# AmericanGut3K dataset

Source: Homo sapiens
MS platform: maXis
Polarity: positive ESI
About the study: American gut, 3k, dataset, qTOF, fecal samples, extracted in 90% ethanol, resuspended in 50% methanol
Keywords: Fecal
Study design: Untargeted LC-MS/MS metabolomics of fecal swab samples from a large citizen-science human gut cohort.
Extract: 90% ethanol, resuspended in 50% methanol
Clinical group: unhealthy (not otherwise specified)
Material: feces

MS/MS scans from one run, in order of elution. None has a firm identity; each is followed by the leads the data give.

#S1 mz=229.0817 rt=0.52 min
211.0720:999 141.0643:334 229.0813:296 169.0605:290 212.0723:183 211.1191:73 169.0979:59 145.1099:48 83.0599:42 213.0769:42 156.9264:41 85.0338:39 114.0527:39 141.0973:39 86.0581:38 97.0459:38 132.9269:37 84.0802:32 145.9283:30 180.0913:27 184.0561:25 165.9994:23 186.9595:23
Fragment formulas: 211.0720 C9H11N2O4+, 169.0605 C7H9N2O3+, 83.0599 C4H7N2+. Ion C9H13N2O5+, likely [M+H]+ of C9H12N2O5; structure open. (p = 0.75)

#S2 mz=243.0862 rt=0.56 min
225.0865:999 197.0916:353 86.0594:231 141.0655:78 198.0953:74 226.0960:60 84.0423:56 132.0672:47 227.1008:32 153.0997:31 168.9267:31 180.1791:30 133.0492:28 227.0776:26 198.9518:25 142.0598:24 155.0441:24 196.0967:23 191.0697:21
By mass alone: 141.0655 C6H9N2O2+, 86.0594 C4H8NO+.

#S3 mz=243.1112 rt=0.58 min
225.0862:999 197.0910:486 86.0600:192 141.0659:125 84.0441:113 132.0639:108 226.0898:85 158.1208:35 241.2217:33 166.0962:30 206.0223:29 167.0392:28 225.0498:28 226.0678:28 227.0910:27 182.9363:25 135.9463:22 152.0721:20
By mass alone: 86.0600 C4H8NO+, 84.0441 C4H6NO+.

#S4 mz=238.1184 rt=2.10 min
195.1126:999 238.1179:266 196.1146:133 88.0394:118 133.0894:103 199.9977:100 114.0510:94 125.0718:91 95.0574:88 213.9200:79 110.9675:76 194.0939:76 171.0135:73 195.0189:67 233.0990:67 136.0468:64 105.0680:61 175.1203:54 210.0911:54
Tentative composition C11H16N3O3+. Another ion of the same compound would help confirm this. (p = 0.66)

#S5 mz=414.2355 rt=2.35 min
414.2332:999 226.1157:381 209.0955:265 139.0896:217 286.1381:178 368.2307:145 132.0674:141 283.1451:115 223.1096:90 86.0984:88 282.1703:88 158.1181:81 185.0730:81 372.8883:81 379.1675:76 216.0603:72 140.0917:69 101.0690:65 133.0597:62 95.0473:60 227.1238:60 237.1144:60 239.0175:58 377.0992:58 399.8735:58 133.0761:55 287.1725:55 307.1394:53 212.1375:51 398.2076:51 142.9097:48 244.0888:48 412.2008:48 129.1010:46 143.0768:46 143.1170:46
Mass differences fit CH2O2 to 368.2307. By mass alone: 158.1181 C8H16NO2+.

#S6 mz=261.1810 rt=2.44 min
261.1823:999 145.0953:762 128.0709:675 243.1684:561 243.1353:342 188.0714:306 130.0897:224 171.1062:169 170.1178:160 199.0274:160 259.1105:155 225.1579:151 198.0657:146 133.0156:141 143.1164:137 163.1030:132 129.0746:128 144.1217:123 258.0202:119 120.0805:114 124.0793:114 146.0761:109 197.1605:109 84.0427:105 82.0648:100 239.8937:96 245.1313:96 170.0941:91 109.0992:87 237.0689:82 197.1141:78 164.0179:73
Assigned ions: 243.1684 C12H23N2O3+, 170.1178 C9H16NO2+, 128.0709 C6H10NO2+. Ion C12H25N2O4+, likely [M+H]+ of C12H24N2O4; structure open.

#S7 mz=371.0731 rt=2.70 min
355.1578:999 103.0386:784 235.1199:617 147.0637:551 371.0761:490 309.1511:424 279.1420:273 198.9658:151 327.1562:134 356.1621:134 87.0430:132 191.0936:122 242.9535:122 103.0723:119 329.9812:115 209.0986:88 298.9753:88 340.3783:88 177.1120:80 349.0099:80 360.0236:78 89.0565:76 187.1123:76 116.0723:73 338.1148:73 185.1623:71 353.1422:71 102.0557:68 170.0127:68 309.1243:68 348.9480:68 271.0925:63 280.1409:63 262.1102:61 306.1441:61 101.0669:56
By mass alone: 103.0386 C4H7O3+, 102.0557 C4H8NO2+, 87.0430 C4H7O2+.

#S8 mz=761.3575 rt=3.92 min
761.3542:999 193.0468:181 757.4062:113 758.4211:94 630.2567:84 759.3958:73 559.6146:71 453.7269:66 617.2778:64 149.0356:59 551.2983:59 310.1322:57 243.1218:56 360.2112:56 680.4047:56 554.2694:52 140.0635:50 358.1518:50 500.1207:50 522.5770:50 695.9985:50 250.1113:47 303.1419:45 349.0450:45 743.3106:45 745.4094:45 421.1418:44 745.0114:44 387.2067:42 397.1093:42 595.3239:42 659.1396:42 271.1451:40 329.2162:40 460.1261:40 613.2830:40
Tentative composition C34H58NaO17+. Another ion of the same compound would help confirm this.

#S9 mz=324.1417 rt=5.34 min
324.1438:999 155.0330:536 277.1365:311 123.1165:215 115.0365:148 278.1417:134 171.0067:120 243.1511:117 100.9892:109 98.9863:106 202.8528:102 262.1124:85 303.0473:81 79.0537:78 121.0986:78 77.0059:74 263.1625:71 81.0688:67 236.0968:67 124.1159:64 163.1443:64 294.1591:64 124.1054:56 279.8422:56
By mass alone: 123.1165 C9H15+, 79.0537 C6H7+.
